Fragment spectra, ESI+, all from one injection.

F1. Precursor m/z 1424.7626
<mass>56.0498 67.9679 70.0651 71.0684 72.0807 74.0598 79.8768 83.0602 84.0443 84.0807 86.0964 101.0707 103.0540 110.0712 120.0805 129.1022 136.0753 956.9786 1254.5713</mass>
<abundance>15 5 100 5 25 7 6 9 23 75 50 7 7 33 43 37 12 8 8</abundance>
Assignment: By mass alone: 86.0964 C5H12N+, 84.0807 C5H10N+, 70.0651 C4H8N+. It comes off at 4.9 min.

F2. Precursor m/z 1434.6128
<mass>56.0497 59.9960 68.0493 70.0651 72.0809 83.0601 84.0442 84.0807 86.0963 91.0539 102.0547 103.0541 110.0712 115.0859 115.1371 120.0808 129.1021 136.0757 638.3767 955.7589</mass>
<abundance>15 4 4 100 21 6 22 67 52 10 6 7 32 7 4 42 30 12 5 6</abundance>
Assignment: By mass alone: 86.0963 C5H12N+, 84.0807 C5H10N+, 70.0651 C4H8N+. It comes off at 4.9 min.

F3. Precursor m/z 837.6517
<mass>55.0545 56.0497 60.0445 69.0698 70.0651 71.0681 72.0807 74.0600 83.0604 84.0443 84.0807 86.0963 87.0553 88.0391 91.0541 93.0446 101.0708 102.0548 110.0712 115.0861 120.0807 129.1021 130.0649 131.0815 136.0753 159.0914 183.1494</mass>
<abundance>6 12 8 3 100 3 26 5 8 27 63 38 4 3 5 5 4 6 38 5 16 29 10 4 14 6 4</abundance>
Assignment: By mass alone: 110.0712 C5H8N3+, 84.0807 C5H10N+, 70.0651 C4H8N+. It comes off at 4.9 min.

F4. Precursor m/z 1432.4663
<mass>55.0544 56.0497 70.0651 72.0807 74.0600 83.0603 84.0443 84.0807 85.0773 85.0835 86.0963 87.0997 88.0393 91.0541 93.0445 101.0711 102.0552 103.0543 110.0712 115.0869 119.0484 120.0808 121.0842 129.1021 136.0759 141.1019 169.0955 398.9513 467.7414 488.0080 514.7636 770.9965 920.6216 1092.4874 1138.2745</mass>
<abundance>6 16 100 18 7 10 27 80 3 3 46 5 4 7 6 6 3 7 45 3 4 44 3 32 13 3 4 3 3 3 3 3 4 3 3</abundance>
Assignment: By mass alone: 86.0963 C5H12N+, 84.0807 C5H10N+, 70.0651 C4H8N+. It comes off at 5.0 min.

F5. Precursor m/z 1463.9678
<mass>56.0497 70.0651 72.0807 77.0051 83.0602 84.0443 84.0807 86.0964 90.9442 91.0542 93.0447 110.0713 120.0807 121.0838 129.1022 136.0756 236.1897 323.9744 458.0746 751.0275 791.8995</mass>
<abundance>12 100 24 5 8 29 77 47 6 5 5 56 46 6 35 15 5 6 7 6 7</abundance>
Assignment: By mass alone: 110.0713 C5H8N3+, 84.0807 C5H10N+, 70.0651 C4H8N+. It comes off at 5.0 min.

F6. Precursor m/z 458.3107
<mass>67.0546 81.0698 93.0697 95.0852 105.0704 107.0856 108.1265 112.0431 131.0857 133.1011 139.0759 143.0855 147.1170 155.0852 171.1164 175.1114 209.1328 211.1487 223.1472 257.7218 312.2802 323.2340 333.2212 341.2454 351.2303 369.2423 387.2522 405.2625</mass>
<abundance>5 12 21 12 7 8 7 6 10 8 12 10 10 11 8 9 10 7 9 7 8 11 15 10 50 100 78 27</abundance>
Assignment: Main product ions: 405.2625 C24H37O5+, 387.2522 C24H35O4+, 369.2423 C24H33O3+. Tentative composition C24H44NO7+. Likely class: Steroids and steroid derivatives. Confidence 0.72. It comes off at 5.0 min.
Candidates for C24H40O7 [M+NH4]+, with the chance of each: CC(CCC(=O)O)C1CCC2C3C(O)CC4CC(O)CC(O)(O)C4(C)C3CC(O)C12C: 0.14; CC(CCC(=O)O)C1CCC2C3C(O)C(O)C4CC(O)(O)CCC4(C)C3CC(O)C12C: 0.05; CC(CCC(=O)O)C1CCC2C3C(O)C(O)C4CC(O)C(O)CC4(C)C3CC(O)C12C (in silico): 0.05; none of these: 0.76

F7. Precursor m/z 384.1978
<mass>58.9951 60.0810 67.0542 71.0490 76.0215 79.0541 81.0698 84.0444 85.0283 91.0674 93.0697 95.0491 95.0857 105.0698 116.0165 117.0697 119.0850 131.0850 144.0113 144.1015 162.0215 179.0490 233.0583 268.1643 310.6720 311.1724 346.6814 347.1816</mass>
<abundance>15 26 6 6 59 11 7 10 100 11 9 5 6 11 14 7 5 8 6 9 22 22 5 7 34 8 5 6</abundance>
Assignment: Tentative composition C17H31NNaO7+. Another ion of the same compound would help confirm this. Confidence 0.54. It comes off at 5.0 min.

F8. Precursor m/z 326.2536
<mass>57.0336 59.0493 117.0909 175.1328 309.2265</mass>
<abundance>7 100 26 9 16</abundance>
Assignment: Precursor loses NH3 to 309.2265. Main product ions: 117.0909 C6H13O2+, 59.0493 C3H7O+. [M+NH4]+ of C15H32O6, probably PPG (5), CC(O)COC(C)COC(C)COC(C)COC(C)CO. Likely class: Organooxygen compounds. Confidence 0.71. It comes off at 5.0 min.
Candidates for C15H32O6 [M+NH4]+, with the chance of each: PPG (5), CC(O)COC(C)COC(C)COC(C)COC(C)CO: 0.71; OCCCOCCCOCCCOCCCOCCCO: 0.09; CC(O)COCC(C)OC(C)COCC(C)OC(C)CO: 0.03; none of these: 0.17

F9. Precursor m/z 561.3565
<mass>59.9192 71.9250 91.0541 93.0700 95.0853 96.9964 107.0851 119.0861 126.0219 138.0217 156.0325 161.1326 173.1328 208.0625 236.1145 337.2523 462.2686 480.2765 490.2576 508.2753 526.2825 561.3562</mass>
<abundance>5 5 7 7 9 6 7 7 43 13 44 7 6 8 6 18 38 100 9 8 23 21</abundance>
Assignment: By mass alone: 161.1326 C12H17+, 119.0861 C9H11+, 95.0853 C7H11+. It comes off at 5.0 min.

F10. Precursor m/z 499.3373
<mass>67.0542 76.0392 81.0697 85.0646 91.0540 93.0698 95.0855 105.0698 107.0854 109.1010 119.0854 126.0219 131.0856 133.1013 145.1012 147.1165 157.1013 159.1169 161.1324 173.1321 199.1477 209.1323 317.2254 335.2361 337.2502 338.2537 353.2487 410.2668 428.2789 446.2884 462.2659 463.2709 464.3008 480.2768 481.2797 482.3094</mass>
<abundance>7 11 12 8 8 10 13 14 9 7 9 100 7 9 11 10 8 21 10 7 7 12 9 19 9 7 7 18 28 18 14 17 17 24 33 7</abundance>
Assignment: Precursor loses H2O + NH3 to 464.3008. Likely formula C26H43NO7 ([M+NH4]+, ion C26H47N2O7+). Likely class: Steroids and steroid derivatives. A better scan would help confirm this. Confidence 0.74. It comes off at 5.1 min.

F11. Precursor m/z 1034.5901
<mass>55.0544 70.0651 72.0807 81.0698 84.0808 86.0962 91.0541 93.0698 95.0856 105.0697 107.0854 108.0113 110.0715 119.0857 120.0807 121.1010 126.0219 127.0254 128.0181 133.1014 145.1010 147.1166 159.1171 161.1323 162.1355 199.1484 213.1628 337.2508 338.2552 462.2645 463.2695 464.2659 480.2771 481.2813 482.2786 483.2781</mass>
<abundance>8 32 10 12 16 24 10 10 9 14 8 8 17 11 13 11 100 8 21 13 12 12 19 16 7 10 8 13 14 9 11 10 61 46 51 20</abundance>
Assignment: By mass alone: 159.1171 C12H15+, 86.0962 C5H12N+, 70.0651 C4H8N+. It comes off at 5.1 min.

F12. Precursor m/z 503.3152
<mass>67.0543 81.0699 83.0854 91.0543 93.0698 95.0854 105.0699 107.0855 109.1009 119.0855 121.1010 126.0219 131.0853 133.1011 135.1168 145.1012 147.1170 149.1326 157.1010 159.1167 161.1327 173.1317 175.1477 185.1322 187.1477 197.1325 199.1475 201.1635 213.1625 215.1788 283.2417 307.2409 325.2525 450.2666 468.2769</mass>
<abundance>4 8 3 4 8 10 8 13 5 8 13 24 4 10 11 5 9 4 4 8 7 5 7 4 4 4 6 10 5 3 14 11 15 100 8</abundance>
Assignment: Main product ions: 450.2666 C25H40NO4S+, 126.0219 C2H8NO3S+. Tentatively CC(CC(=O)NCCS(=O)(=O)O)C1CCC2C3C(O)CC4CC(O)CCC4(C)C3CCC12C (C25H43NO6S, [M+NH4]+). Likely class: Steroids and steroid derivatives. Confidence 0.61. It comes off at 5.1 min.
Candidates for C25H43NO6S [M+NH4]+, with the chance of each: CC(CC(=O)NCCS(=O)(=O)O)C1CCC2C3C(O)CC4CC(O)CCC4(C)C3CCC12C: 0.61; CC(CC(=O)NCCS(=O)(=O)O)C1CCC2C1C(C)CC1C2C(O)CC2CC(O)CCC21C: 0.08; none of these: 0.31

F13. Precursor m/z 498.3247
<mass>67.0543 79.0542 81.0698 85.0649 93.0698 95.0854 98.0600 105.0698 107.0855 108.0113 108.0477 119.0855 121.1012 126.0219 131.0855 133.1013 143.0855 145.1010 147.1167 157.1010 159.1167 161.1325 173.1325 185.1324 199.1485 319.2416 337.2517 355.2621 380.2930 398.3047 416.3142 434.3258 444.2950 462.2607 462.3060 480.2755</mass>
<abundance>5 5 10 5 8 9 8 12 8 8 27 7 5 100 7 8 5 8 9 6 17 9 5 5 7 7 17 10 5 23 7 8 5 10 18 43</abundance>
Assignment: Fragment formulas: 398.3047 C26H40NO2+, 337.2517 C24H33O+, 159.1167 C12H15+, 126.0219 C2H8NO3S+, 108.0477 C3H10NOS+, 105.0698 C8H9+. Likely formula C27H47NO5S ([M+H]+, ion C27H48NO5S+). Likely class: Steroids and steroid derivatives. Confidence 0.87. It comes off at 5.1 min.
Candidates for C27H47NO5S [M+H]+, with the chance of each: CC(CCC(=O)NCCS(C)=O)C1CCC2C3C(O)C(O)C4CC(O)CCC4(C)C3CCC12C (in silico): 0.17; CC(CCC(=O)NCCS(C)=O)C1CCC2C3C(O)CC4CC(O)CCC4(C)C3CC(O)C12C: 0.05; none of these: 0.78

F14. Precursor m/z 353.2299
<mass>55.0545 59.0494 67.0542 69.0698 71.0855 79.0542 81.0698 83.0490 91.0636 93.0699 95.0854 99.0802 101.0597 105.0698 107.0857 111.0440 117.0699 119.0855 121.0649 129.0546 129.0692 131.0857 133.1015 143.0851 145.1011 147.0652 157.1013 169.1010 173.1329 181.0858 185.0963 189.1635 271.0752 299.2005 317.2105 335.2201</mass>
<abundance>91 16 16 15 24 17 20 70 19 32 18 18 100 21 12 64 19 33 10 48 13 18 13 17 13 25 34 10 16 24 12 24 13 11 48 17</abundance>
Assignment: Precursor loses H2O to 335.2201. Peaks explained: 111.0440 C6H7O2+, 101.0597 C5H9O2+, 83.0490 C5H7O+, 55.0545 C4H7+. Tentatively PGI2, CCCCCC(O)C=CC1C(O)CC2OC(=CCCCC(=O)O)CC21 or a related isomer (C20H32O5, [M+H]+). Confidence 0.54. It comes off at 5.1 min.
Candidates, with the chance of each: 6-keto-PGF1a, CCCCCC(O)C=CC1C(O)CC(O)C1CC(=O)CCCCC(=O)O as [M+H-H2O]+: 0.30; PGI2, CCCCCC(O)C=CC1C(O)CC2OC(=CCCCC(=O)O)CC21 as [M+H]+: 0.19; none of these: 0.51

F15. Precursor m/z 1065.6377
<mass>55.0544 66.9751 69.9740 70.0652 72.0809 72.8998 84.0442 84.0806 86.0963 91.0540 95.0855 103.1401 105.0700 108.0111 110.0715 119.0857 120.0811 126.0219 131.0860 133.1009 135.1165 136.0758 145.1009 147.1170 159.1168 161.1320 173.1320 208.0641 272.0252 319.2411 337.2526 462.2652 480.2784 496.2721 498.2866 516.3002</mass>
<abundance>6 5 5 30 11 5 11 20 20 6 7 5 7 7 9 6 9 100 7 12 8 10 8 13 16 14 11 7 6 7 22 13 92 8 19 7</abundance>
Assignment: By mass alone: 86.0963 C5H12N+, 84.0806 C5H10N+, 70.0652 C4H8N+. It comes off at 5.1 min.

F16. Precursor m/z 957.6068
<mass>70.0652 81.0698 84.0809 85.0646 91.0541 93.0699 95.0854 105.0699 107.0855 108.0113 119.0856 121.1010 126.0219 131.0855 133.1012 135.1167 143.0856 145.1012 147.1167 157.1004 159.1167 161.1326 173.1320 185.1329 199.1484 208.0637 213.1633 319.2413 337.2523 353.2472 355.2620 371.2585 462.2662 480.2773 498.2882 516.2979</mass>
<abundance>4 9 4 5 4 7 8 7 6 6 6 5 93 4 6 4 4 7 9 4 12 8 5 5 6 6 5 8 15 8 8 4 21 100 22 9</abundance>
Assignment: By mass alone: 159.1167 C12H15+, 147.1167 C11H15+, 81.0698 C6H9+. It comes off at 5.1 min.

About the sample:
Organism or sample type: Mus musculus
Acquired on: Q Exactive
Extract: 70% methanol
Genotype: Baat knockout
Material: gallbladder
Project: BAAT knockout mouse metabolome
